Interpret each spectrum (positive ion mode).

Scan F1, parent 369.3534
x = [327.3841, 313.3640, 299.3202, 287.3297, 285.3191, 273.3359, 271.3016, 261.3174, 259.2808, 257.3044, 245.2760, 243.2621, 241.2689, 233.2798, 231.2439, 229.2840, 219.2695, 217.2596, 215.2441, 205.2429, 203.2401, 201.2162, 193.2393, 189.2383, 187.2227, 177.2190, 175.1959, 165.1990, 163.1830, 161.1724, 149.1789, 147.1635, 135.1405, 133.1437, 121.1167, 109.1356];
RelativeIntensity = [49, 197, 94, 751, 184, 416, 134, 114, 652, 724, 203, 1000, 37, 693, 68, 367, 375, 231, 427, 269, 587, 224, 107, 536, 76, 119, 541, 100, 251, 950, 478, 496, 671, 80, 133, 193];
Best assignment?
The ion is C27H45+. This scan alone may not settle the call. Much of the strong signal is not assigned to this ion. Observed at 29.1 min.

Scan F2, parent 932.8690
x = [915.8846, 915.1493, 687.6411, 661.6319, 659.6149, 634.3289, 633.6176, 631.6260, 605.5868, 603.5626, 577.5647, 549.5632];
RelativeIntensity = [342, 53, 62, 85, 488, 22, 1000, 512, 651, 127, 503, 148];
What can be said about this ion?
The ion is C59H114NO6+. This scan alone may not settle the call. Observed at 29.1 min.

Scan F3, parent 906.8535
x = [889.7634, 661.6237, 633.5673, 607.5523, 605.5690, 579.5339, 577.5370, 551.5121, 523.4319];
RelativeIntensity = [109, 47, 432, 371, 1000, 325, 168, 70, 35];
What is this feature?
Ion formula probably C57H112NO6+. Observed at 29.1 min.

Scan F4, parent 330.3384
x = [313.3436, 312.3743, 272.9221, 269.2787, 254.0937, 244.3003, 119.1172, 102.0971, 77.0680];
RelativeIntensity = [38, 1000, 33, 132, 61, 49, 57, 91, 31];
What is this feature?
Ion formula probably C20H44NO2+. Much of the strong signal is not assigned to this ion. Observed at 29.1 min.

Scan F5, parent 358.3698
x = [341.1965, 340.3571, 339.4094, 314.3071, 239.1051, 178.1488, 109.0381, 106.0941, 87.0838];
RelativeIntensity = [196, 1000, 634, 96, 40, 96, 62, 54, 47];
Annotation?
The ion is C22H48NO2+. This scan alone may not settle the call. Observed at 29.1 min.

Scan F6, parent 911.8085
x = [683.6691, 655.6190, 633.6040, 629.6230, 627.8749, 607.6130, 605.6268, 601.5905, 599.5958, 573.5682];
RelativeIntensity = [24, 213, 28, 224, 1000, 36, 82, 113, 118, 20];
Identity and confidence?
The ion is C57H108NaO6+. This scan alone may not settle the call. Observed at 29.1 min.

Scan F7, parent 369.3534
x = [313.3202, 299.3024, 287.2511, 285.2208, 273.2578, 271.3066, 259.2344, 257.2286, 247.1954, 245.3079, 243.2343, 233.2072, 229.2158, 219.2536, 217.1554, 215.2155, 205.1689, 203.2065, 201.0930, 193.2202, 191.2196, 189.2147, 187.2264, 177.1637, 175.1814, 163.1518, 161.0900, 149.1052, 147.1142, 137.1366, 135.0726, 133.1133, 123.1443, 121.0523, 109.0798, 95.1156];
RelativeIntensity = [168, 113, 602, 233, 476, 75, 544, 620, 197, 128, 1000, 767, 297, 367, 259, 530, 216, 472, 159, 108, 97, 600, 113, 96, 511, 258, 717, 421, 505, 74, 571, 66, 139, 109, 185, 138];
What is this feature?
Ion formula probably C27H45+. Much of the strong signal is not assigned to this ion. Observed at 29.2 min.

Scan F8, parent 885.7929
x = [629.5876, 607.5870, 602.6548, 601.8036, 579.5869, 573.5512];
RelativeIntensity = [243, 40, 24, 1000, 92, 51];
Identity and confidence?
The ion is C55H106NaO6+. This scan alone may not settle the call. Much of the strong signal is not assigned to this ion. Observed at 29.2 min.

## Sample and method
Sample origin: Homo sapiens
MS platform: LTQ Orbitrap Velos
Sample metadata: material: cells; time: 48 h; strain: HEK293T
Data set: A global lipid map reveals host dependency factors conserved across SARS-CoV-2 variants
Tags: SARS-CoV-2, coronavirus, COVID-19, lipidomics, triacylglycerol, lipid droplets
Accession: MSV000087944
